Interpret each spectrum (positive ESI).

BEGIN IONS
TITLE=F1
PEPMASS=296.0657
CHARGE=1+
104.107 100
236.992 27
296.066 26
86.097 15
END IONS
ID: Likely Glycero-3-phosphocholine, C[N+](C)(C)CCOP(=O)([O-])OCC(O)CO (C8H20NO6P, [M+K]+). Confidence 0.87. Observed at 16 s.
Possible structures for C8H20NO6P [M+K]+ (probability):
- Glycero-3-phosphocholine, C[N+](C)(C)CCOP(=O)([O-])OCC(O)CO 0.87
- other 0.13
Assigned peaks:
- m/z 296.066 C8H20KNO6P+ (precursor)
- m/z 236.992 C5H11KO6P+ (piece *CCOP(=O)([O-])OCC(O)CO)
- m/z 104.107 C5H14NO+ choline
- m/z 86.097 C5H12N+

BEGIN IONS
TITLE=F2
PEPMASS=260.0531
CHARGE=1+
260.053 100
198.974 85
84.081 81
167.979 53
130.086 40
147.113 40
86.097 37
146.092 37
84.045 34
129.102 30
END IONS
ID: Best ion formula, uncertain: C6H15NO8P+. The call may need more than this one scan. Observed at 17 s.

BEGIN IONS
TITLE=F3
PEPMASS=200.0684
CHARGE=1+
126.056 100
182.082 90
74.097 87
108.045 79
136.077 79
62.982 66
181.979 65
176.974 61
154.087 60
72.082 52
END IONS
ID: Best ion formula, uncertain: C7H15KNO3+. This ion alone may not settle the call. Observed at 18 s.

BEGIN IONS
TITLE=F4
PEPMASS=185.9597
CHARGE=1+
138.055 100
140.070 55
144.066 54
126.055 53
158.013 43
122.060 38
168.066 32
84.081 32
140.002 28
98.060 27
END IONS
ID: Not annotated. Observed at 18 s.

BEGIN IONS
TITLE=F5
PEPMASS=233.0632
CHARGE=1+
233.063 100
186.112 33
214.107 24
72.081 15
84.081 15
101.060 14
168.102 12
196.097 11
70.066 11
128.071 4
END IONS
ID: By mass alone: 128.071 C6H10NO2+, 101.060 C5H9O2+, 70.066 C4H8N+. Possible markers: 70.066 (proline immonium). Observed at 19 s.

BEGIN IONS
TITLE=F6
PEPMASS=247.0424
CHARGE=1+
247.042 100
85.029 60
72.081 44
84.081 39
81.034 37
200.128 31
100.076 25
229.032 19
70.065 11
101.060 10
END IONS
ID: Mass differences fit H2O to 229.032. By mass alone: 85.029 C4H5O2+, 81.034 C5H5O+. Observed at 19 s.

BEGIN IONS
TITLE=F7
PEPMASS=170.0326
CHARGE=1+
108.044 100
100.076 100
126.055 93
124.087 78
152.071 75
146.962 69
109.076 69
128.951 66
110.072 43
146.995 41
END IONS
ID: Likely inorganic or metal-containing ion. This scan alone may not settle the call. Confidence 0.78. Observed at 19 s.

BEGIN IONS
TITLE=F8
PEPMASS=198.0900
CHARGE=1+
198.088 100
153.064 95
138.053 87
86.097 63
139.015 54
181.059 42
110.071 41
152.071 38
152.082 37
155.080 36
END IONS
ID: C8H12N3O3+; most likely C8H11N3O3 as [M+H]+. No structure assigned. Observed at 20 s.

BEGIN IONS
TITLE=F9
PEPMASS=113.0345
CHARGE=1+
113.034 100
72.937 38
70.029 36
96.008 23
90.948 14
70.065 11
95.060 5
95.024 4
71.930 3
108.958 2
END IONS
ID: Likely Uracil, O=c1cc[nH]c(=O)[nH]1 (C4H4N2O2, [M+H]+). Observed at 20 s.

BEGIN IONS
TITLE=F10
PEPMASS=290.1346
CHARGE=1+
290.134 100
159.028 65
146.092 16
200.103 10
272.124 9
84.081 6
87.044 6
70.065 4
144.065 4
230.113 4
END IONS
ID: Best ion formula, uncertain: C11H20N3O6+. This scan alone may not settle the call. Confidence 0.88. Observed at 20 s.
Assigned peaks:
- m/z 290.134 C11H20N3O6+ (precursor)
- m/z 272.124 C11H18N3O5+
- m/z 230.113 C9H16N3O4+
- m/z 200.103 C8H14N3O3+
- m/z 146.092 C5H12N3O2+
- m/z 144.065 C6H10NO3+
- m/z 87.044 C4H7O2+
- m/z 84.081 C5H10N+
- m/z 70.065 C4H8N+

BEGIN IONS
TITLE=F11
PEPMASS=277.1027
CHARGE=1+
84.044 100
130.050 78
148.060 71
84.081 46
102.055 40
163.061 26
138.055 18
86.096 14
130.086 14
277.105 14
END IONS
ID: [M+H]+ of C10H16N2O7; best candidate, uncertain: .gamma.-Glutamyl-L-glutamic Acid, NC(CCC(=O)NC(CCC(=O)O)C(=O)O)C(=O)O. Likely class: Carboxylic acids and derivatives. Confidence 0.53. Observed at 21 s.
Possible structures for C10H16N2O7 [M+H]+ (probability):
- .gamma.-Glutamyl-L-glutamic Acid, NC(CCC(=O)NC(CCC(=O)O)C(=O)O)C(=O)O 0.53
- Glu-glu, NC(CCC(=O)O)C(=O)NC(CCC(=O)O)C(=O)O 0.09
- other 0.38
Assigned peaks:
- m/z 277.105 C10H17N2O7+ (precursor)
- m/z 148.060 C5H10NO4+
- m/z 138.055 C7H8NO2+
- m/z 130.086 C6H12NO2+
- m/z 130.050 C5H8NO3+
- m/z 102.055 C4H8NO2+
- m/z 86.096 C5H12N+
- m/z 84.081 C5H10N+
- m/z 84.044 C4H6NO+

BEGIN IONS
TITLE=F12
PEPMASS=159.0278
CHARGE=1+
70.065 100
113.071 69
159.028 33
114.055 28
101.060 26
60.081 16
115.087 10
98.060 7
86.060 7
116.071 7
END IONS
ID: Composition C5H4N4NaO+; not identified further. Possibly formed in the source. Much of the strong signal is not assigned to this ion. Observed at 21 s.

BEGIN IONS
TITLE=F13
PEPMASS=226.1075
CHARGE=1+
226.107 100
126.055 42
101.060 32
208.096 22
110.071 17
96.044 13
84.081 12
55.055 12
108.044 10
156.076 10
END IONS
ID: C11H16NO4+; most likely C11H15NO4 as [M+H]+. No structure assigned. Confidence 0.82. Observed at 22 s.
Assigned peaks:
- m/z 226.107 C11H16NO4+ (precursor)
- m/z 126.055 C6H8NO2+
- m/z 108.044 C6H6NO+
- m/z 101.060 C5H9O2+
- m/z 96.044 C5H6NO+
- m/z 84.081 C5H10N+
- m/z 55.055 C4H7+

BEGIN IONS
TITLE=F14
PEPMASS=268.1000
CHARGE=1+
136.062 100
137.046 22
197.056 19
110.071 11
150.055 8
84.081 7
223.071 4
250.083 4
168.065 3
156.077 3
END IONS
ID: By mass alone: 110.071 C5H8N3+, 84.081 C5H10N+. Observed at 23 s.

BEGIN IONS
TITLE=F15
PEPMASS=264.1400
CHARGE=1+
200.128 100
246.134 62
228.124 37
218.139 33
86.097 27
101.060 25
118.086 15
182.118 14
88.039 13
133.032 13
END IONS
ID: By mass alone: 86.097 C5H12N+. Possible markers: 86.097 (leucine or isoleucine immonium). Observed at 24 s.

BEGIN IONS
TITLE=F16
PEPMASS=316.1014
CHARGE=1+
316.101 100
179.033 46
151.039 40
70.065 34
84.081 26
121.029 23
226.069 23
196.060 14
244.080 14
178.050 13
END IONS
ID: Best ion formula, uncertain: C13H18NO8+. Confidence 0.76. Observed at 24 s.
Possible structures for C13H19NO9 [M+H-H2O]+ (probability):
- 5-N-Acetyl-9-O-acetyl-2-deoxy-2,3-didehydro-neuraminic acid, CC(=O)NC1C(O)C=C(C(=O)O)OC1C(O)C(O)COC(C)=O 0.12
- other 0.88
Assigned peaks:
- m/z 316.101 C13H18NO8+ (precursor)
- m/z 196.060 C9H10NO4+
- m/z 179.033 C9H7O4+
- m/z 178.050 C9H8NO3+
- m/z 151.039 C8H7O3+
- m/z 121.029 C7H5O2+
- m/z 84.081 C5H10N+
- m/z 70.065 C4H8N+

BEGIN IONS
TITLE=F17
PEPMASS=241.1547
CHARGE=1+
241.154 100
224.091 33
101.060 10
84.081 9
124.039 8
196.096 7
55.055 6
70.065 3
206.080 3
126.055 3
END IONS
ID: Best ion formula, uncertain: C12H21N2O3+. This scan alone may not settle the call. Confidence 0.77. Observed at 24 s.
Assigned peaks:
- m/z 241.154 C12H21N2O3+ (precursor)
- m/z 196.096 C10H14NO3+
- m/z 126.055 C6H8NO2+
- m/z 124.039 C6H6NO2+
- m/z 101.060 C5H9O2+
- m/z 84.081 C5H10N+
- m/z 70.065 C4H8N+
- m/z 55.055 C4H7+

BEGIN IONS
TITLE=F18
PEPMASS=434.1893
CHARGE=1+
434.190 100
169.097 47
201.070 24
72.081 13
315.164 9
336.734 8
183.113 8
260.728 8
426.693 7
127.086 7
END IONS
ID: Best ion formula, uncertain: C17H32N5O4S2+. Confidence 0.64. Observed at 24 s.
Assigned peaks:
- m/z 434.190 C17H32N5O4S2+ (precursor)
- m/z 183.113 C9H15N2O2+
- m/z 169.097 C8H13N2O2+
- m/z 127.086 C6H11N2O+
- m/z 72.081 C4H10N+

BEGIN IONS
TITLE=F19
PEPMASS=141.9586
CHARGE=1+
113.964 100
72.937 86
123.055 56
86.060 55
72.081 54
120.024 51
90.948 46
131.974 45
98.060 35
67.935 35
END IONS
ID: Probably not a sample metabolite as such: iron adduct ion, FeC3H4NO2+. This scan alone may not settle the call. Confidence 0.94. Observed at 25 s.

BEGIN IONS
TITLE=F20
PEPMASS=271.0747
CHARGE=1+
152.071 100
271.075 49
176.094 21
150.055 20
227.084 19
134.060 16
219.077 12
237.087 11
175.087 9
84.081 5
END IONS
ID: [M+H]+ of C11H14N2O4S; best candidate, uncertain: Cc1ncc(CO)c(C2NC(C(=O)O)CS2)c1O. Confidence 0.54. Observed at 26 s.
Possible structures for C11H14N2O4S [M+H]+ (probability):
- Cc1ncc(CO)c(C2NC(C(=O)O)CS2)c1O 0.54
- Cc1ncc(CO)c(C=NC(CS)C(=O)O)c1O (in silico) 0.07
- other 0.39
Assigned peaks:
- m/z 271.075 C11H15N2O4S+ (precursor)
- m/z 237.087 C11H13N2O4+
- m/z 227.084 C10H15N2O2S+
- m/z 219.077 C11H11N2O3+
- m/z 176.094 C10H12N2O+•
- m/z 175.087 C10H11N2O+
- m/z 152.071 C8H10NO2+
- m/z 150.055 C8H8NO2+
- m/z 134.060 C8H8NO+
- m/z 84.081 C5H10N+

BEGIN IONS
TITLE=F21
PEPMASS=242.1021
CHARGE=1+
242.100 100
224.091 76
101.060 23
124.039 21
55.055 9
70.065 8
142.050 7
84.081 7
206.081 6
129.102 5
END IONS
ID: Mass differences fit H2O to 224.091. By mass alone: 142.050 C6H8NO3+, 124.039 C6H6NO2+, 101.060 C5H9O2+, 84.081 C5H10N+, 70.065 C4H8N+. Observed at 26 s.

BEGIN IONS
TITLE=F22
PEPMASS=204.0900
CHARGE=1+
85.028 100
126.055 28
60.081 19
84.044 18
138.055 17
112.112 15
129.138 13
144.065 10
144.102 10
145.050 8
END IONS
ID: By mass alone: 138.055 C7H8NO2+, 112.112 C7H14N+, 84.044 C4H6NO+, 60.081 C3H10N+. Possible markers: 84.044 (glutamate or glutamine fragment). Observed at 26 s.

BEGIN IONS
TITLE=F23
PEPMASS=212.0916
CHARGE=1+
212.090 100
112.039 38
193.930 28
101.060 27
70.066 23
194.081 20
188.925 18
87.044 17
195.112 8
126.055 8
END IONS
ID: C10H14NO4+; most likely C10H13NO4 as [M+H]+. No structure assigned. Confidence 0.82. Observed at 26 s.
Assigned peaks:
- m/z 212.090 C10H14NO4+ (precursor)
- m/z 194.081 C10H12NO3+
- m/z 126.055 C6H8NO2+
- m/z 112.039 C5H6NO2+
- m/z 101.060 C5H9O2+
- m/z 87.044 C4H7O2+
- m/z 70.066 C4H8N+

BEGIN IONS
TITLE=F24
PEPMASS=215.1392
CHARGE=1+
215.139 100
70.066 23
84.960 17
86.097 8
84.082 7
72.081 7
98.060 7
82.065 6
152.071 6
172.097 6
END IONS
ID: Best ion formula, uncertain: C10H19N2O3+. Confidence 0.71. Observed at 27 s.
Possible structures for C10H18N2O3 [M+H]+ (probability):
- H-Pro-Val-OH, CC(C)C(NC(=O)C1CCCN1)C(=O)O 0.11
- other 0.89
Assigned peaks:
- m/z 215.139 C10H19N2O3+ (precursor)
- m/z 172.097 C8H14NO3+
- m/z 152.071 C8H10NO2+
- m/z 98.060 C5H8NO+
- m/z 86.097 C5H12N+
- m/z 84.082 C5H10N+
- m/z 82.065 C5H8N+
- m/z 72.081 C4H10N+
- m/z 70.066 C4H8N+

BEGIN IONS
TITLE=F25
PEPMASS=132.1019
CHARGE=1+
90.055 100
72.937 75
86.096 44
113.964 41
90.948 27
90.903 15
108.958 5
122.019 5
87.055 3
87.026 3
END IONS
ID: C6H14NO2+; most likely C6H13NO2 as [M+H]+. No structure assigned. Observed at 27 s.

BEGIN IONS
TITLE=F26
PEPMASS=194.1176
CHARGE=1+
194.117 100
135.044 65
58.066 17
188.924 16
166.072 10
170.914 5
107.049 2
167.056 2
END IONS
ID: C11H16NO2+; most likely C11H16NO2 as [M]+. No structure assigned. Confidence 0.82. Observed at 28 s.
Possible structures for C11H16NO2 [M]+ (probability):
- (4-carboxyphenyl)methyl-trimethylazanium, C[N+](C)(C)Cc1ccc(C(=O)O)cc1 0.54
- (3-carboxyphenyl)methyl-trimethylazanium, C[N+](C)(C)Cc1cccc(C(=O)O)c1 0.03
- other 0.43
Assigned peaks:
- m/z 194.117 C11H16NO2+ (precursor)
- m/z 135.044 C8H7O2+
- m/z 58.066 C3H8N+

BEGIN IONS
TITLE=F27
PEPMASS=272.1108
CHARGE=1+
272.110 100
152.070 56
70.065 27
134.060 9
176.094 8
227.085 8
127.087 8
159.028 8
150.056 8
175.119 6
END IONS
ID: By mass alone: 152.070 C8H10NO2+, 134.060 C8H8NO+, 127.087 C6H11N2O+, 70.065 C4H8N+. Possible markers: 70.065 (proline immonium). Observed at 29 s.

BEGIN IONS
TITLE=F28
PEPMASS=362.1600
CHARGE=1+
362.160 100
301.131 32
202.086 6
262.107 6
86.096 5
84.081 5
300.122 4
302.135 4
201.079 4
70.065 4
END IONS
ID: Candidate ion formulas, none certain: C19H24NO6+ (score 0.79, explains 71%). Under C19H24NO6+: main product ions: 300.122 C17H18NO4+, 262.107 C14H16NO4+, 202.086 C12H12NO2+. Observed at 29 s.

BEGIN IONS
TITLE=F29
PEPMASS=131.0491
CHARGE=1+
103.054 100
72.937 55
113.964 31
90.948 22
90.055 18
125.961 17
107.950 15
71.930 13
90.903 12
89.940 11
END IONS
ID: Mass differences fit CO to 103.054. By mass alone: 103.054 C8H7+. Observed at 30 s.

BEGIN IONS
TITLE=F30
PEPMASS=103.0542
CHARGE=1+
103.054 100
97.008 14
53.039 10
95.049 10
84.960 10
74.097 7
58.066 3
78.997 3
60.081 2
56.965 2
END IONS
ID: Composition C8H7+; not identified further. This scan alone may not settle the call. Observed at 30 s.

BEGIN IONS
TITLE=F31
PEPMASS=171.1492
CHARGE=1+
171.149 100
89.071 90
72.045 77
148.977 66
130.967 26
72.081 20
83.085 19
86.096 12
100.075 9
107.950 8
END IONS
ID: [M+H]+ of C9H18N2O; best candidate, uncertain: 3-Cyclohexyl-1,1-dimethylurea, CN(C)C(=O)NC1CCCCC1. Confidence 0.57. Observed at 31 s.
Possible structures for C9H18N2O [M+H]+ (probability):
- 3-Cyclohexyl-1,1-dimethylurea, CN(C)C(=O)NC1CCCCC1 0.57
- other 0.43
Assigned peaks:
- m/z 171.149 C9H19N2O+ (precursor)
- m/z 100.075 C5H10NO+
- m/z 89.071 C3H9N2O+
- m/z 86.096 C5H12N+
- m/z 83.085 C6H11+
- m/z 72.081 C4H10N+
- m/z 72.045 C3H6NO+

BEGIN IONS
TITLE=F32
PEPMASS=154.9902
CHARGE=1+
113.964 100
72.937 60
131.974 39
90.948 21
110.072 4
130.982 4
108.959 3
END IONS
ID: Likely inorganic or metal-containing ion. Confidence 0.80. Observed at 31 s.

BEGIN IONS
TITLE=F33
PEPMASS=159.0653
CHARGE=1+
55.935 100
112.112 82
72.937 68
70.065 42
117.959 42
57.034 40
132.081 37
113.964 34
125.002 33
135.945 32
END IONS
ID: Likely inorganic or metal-containing ion. This scan alone may not settle the call. Confidence 0.78. Observed at 32 s.

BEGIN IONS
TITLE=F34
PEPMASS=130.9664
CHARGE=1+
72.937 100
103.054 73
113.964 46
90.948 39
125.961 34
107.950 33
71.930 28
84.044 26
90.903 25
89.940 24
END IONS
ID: Probably not a sample metabolite as such: iron adduct ion, FeC2H5NO2+. Confidence 0.97. Observed at 32 s.

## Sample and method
Source: Rattus
Acquired on: Q Exactive
Preparation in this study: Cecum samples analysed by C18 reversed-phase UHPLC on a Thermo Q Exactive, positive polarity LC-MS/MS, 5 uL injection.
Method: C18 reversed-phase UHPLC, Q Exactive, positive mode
Material: cecum
Data set: SEED - Rat Cecum
Tags: SEED, CMI, rat, cecum
MassIVE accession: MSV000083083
